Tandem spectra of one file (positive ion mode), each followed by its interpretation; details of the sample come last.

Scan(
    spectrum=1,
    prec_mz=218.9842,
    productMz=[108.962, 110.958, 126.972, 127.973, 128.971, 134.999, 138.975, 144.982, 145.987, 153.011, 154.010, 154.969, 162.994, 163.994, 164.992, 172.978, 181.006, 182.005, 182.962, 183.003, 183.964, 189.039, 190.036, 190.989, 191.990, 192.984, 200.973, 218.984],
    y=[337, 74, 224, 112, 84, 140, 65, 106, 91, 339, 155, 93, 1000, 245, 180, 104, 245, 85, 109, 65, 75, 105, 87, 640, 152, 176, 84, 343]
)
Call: Precursor loses CO to 190.989, 2 H2O to 182.962, CH2O2 to 172.978. Ion formula probably C11H4ClO3+. RT = 20 s

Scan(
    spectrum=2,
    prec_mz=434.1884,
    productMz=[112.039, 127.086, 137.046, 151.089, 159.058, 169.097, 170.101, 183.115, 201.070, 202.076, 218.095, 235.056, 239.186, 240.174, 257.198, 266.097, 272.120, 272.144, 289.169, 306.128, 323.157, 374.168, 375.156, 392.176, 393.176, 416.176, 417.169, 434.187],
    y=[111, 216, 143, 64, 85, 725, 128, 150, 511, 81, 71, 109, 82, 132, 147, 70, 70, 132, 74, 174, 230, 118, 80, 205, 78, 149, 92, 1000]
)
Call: Precursor loses H2O to 416.176, C2H2O to 392.176, C2H4O2 to 374.168. C17H32N5O4S2+; most likely C17H31N5O4S2 as [M+H]+. No structure assigned. This scan alone may not settle the call. RT = 39 s

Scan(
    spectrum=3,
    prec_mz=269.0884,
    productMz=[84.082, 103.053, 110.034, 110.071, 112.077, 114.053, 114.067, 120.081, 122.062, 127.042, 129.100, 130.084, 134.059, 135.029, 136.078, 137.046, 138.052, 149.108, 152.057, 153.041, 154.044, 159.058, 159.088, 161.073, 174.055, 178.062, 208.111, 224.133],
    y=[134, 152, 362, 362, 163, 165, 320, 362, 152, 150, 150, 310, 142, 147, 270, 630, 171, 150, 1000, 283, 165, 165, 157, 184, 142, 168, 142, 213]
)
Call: Precursor loses C5H8O4 to 137.046. C10H13N4O5+; most likely C10H12N4O5 as [M+H]+. No structure assigned. This scan alone may not settle the call. RT = 40 s.
Ranked candidates for C10H12N4O5 [M+H]+: Allopurinol riboside, OCC1OC(n2ncc3c(O)ncnc32)C(O)C1O: 25%; Inosine, O=c1nc[nH]c2c1ncn2C1OC(CO)C(O)C1O: 20%; something else: 55%

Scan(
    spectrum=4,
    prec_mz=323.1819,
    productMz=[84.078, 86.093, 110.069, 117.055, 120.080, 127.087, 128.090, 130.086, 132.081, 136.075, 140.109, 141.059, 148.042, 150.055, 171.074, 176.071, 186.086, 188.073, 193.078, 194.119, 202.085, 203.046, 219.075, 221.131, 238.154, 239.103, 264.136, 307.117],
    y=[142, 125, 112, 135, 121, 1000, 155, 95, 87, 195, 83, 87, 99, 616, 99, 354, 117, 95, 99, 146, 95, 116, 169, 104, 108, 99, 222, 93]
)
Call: Small ions: 132.081 C9H10N+, 117.055 C5H9O3+. No confident formula. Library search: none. RT = 46 s

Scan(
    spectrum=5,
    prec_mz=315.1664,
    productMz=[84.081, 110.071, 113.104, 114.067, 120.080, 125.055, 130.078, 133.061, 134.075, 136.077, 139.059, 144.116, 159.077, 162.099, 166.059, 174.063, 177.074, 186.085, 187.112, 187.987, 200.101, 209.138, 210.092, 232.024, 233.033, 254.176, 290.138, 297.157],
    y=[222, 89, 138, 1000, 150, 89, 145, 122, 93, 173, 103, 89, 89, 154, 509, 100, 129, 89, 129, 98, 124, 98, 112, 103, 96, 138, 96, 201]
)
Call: Precursor loses H2O to 297.157. Small ions: 84.081 C5H10N+. Often a marker: 84.081 (lysine or pipecolate immonium); isomers are possible. No confident formula. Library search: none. RT = 54 s

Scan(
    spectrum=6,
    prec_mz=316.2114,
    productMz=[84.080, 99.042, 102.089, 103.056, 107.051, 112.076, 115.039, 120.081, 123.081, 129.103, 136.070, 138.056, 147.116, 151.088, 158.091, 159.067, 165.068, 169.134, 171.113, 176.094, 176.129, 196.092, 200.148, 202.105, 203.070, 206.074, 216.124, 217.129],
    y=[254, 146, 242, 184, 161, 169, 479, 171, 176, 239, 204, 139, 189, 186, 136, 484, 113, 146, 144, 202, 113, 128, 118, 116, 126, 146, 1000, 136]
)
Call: Ion formula probably C16H30NO5+. This scan alone may not settle the call. RT = 101 s

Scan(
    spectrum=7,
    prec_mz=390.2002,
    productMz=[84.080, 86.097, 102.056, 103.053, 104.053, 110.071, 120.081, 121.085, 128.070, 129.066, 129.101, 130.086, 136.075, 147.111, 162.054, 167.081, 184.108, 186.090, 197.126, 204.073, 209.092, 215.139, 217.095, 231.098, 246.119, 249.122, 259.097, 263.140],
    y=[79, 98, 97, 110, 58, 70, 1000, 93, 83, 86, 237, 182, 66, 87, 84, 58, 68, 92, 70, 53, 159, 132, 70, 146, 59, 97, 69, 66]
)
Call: Small ions: 120.081 C8H10N+, 102.056 C4H8NO2+, 86.097 C5H12N+. Often a marker: 120.081 (phenylalanine immonium); isomers are possible. No confident formula. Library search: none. RT = 103 s

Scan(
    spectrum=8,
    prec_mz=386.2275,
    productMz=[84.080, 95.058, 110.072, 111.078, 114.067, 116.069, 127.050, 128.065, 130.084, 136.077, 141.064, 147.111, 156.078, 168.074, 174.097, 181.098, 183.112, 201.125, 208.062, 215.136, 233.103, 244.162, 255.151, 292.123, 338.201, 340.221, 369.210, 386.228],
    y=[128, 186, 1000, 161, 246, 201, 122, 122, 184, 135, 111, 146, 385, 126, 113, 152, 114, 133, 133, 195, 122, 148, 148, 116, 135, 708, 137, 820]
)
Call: Precursor loses CH2O2 to 340.221. Small ions: 136.077 C8H10NO+, 84.080 C5H10N+. No confident formula. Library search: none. RT = 104 s

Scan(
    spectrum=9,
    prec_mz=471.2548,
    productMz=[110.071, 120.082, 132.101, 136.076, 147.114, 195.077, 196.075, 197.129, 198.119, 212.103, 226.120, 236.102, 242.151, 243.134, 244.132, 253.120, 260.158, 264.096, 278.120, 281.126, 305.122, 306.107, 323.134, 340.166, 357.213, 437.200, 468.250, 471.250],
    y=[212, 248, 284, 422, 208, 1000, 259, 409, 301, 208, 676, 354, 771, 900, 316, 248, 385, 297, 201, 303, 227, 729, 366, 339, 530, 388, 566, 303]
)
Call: C20H35N6O7+; most likely C20H34N6O7 as [M+H]+. No structure assigned. RT = 105 s.
Ranked candidates for C20H34N6O7 [M+H]+: CC(C)CC(NC(=O)C(CCC(N)=O)NC(=O)C1CCCN1C(=O)C(N)CC(N)=O)C(=O)O (in silico): 12%; CCC(C)C(NC(=O)C(CCC(N)=O)NC(=O)C1CCCN1C(=O)C(N)CC(N)=O)C(=O)O (in silico): 7%; something else: 81%

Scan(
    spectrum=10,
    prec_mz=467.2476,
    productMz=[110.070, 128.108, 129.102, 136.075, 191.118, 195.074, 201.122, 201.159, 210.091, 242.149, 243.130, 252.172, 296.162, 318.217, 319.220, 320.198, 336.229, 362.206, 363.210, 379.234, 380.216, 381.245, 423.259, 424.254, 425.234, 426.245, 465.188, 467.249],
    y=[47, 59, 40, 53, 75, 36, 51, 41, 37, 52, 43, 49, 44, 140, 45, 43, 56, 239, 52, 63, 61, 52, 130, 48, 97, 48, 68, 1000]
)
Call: Precursor loses CO2 to 423.259. Small ions: 128.108 C7H14NO+. No confident formula. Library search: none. RT = 106 s

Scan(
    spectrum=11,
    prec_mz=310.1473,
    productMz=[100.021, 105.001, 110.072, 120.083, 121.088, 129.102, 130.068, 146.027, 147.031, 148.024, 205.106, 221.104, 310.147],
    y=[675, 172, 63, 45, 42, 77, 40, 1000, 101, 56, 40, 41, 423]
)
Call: Ion formula probably C16H24NO3S+. This scan alone may not settle the call. RT = 107 s.
Ranked candidates for C16H23NO3S [M+H]+: CCC(C)(C)c1ccc(OCC2NC(C(=O)O)CS2)cc1: 11%; something else: 89%

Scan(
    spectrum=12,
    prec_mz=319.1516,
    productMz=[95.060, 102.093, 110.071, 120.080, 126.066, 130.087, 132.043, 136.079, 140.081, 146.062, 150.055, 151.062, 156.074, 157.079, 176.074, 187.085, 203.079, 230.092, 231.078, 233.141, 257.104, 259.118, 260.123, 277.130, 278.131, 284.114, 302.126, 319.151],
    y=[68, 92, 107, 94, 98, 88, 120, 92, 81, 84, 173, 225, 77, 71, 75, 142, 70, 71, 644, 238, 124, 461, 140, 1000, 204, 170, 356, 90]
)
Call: Precursor loses NH3 to 302.126, H2O + NH3 to 284.114. Ion formula probably C14H19N6O3+. This scan alone may not settle the call. RT = 107 s

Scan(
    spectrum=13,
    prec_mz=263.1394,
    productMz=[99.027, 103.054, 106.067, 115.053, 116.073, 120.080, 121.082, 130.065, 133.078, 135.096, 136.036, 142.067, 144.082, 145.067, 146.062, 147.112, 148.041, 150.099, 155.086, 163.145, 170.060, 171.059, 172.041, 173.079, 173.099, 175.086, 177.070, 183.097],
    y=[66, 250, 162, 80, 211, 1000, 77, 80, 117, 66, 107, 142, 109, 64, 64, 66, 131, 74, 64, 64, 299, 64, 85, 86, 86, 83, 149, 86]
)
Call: C14H19N2O3+; most likely C14H18N2O3 as [M+H]+. No structure assigned. RT = 107 s

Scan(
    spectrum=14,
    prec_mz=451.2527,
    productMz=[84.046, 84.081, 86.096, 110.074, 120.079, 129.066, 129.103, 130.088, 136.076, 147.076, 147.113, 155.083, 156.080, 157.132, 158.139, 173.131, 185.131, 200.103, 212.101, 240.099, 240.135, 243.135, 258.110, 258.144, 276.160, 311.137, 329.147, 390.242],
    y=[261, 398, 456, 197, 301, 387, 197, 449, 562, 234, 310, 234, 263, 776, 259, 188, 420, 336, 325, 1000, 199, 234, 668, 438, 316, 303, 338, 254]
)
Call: Small ions: 86.096 C5H12N+, 84.081 C5H10N+, 84.046 C4H6NO+. Often a marker: 86.096 (leucine or isoleucine immonium), 84.081 (lysine or pipecolate immonium), 84.046 (glutamate or glutamine fragment); isomers are possible. No confident formula. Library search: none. RT = 108 s

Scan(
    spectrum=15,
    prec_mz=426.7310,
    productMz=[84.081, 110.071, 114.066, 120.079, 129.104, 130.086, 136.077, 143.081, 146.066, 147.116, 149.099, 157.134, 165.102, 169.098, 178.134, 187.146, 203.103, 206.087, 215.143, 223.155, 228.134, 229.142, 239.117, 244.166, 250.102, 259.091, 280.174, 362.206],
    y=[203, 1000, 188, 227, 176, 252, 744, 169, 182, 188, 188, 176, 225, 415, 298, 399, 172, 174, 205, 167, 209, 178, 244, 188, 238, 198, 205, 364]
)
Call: Small ions: 136.077 C8H10NO+, 129.104 C6H13N2O+, 84.081 C5H10N+. Often a marker: 136.077 (tyrosine immonium), 84.081 (lysine or pipecolate immonium); isomers are possible. No confident formula. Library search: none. RT = 109 s

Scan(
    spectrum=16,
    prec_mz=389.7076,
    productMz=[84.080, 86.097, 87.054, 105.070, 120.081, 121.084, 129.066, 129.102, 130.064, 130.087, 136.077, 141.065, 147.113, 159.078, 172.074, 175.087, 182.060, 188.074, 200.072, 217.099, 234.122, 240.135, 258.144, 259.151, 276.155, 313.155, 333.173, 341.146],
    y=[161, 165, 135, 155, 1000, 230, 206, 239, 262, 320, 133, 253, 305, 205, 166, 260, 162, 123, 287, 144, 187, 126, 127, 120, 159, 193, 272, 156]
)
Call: Small ions: 105.070 C8H9+, 86.097 C5H12N+, 84.080 C5H10N+. Often a marker: 86.097 (leucine or isoleucine immonium), 84.080 (lysine or pipecolate immonium); isomers are possible. No confident formula. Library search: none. RT = 110 s

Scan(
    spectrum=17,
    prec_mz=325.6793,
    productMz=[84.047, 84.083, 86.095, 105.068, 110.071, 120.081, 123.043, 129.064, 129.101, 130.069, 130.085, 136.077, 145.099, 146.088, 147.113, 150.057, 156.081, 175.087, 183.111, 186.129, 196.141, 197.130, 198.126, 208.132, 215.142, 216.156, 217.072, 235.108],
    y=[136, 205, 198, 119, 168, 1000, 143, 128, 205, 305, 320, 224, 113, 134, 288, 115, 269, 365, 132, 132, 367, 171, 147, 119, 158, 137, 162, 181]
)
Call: Small ions: 120.081 C8H10N+. Often a marker: 120.081 (phenylalanine immonium); isomers are possible. No confident formula. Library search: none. RT = 110 s

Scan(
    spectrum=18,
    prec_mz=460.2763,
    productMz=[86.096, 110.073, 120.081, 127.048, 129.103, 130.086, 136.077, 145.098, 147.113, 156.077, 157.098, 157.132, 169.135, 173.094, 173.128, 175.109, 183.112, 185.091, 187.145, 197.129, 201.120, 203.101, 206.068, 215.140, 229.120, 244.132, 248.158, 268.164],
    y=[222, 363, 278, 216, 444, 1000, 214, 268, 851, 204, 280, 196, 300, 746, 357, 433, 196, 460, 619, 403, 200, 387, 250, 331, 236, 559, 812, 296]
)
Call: Small ions: 120.081 C8H10N+, 86.096 C5H12N+. Often a marker: 120.081 (phenylalanine immonium); isomers are possible. No confident formula. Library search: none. RT = 112 s

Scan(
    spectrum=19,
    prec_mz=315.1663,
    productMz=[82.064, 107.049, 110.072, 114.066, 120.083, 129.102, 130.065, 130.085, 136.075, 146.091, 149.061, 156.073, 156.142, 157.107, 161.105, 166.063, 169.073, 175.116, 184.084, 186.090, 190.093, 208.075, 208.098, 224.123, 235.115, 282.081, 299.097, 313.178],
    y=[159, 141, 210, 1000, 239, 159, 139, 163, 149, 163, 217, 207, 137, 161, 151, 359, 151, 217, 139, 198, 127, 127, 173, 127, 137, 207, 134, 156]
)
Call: Small ions: 146.091 C5H12N3O2+. No confident formula. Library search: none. RT = 112 s

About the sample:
Organism or sample type: Mus musculus
Mass spectrometer: impact
Sample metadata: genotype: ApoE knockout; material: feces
Project: ApoE-Knockout Mice Hypoxia Antibiotics
